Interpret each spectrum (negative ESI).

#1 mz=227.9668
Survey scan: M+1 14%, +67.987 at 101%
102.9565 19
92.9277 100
Likely inorganic or metal-containing ion. Estimated probability 0.65. Retention 36 s. Collision energy 35.

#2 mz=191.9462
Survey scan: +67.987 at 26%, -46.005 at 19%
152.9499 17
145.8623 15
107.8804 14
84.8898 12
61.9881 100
Likely inorganic or metal-containing ion. Estimated probability 0.65. Retention 197 s. Collision energy 35.

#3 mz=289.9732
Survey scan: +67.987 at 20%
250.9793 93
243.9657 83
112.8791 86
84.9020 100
Likely inorganic or metal-containing ion. Estimated probability 0.65. Retention 229 s. Collision energy 35.

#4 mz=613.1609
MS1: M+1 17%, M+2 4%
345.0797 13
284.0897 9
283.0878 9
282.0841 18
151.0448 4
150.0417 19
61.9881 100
Formula: undetermined. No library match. Retention 238 s. Collision energy 35.

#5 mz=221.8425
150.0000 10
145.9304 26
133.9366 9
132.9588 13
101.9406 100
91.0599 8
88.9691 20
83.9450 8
Likely inorganic or metal-containing ion. Estimated probability 0.80. The spectrum may be mixed. Retention 293 s. Collision energy 35.

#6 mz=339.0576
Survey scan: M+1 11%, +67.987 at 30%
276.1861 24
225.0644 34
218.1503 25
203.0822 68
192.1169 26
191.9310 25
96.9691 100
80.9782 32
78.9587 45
Formula candidates: C14H16N2O4PS-, score 0.16. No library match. Retention 329 s. Collision energy 35.

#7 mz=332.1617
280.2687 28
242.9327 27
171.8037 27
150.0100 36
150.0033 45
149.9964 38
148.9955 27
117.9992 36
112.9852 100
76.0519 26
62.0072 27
Tentative composition C17H22N3O4-. Much of the strong signal is not assigned to this ion. Retention 401 s. Collision energy 35.

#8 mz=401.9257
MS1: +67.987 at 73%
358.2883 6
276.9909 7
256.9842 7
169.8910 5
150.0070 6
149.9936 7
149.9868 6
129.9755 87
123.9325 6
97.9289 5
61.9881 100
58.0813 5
Probably not a sample metabolite as such: salt cluster ion, C5H5NO13Na5-. Estimated probability 0.97. Retention 522 s. Collision energy 35.

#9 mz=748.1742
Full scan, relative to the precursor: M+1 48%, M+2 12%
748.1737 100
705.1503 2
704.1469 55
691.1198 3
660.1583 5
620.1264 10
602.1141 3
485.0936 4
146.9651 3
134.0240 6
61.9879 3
Formula: undetermined. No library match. Retention 537 s. Collision energy 35.

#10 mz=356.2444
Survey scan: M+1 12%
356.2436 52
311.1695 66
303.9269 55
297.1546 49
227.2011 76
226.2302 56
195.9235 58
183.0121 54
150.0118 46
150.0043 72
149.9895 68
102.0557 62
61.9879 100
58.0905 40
The ion is C19H34NO5-. A better scan would help confirm this. Much of the strong signal is not assigned to this ion. Retention 631 s. Collision energy 35.

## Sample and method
Sample origin: Vibrio cholerae
Mass spectrometer: Thermo Fusion Orbitrap
Strain: N16961 background
Method: rp neg
Material: bacterial cells
Sample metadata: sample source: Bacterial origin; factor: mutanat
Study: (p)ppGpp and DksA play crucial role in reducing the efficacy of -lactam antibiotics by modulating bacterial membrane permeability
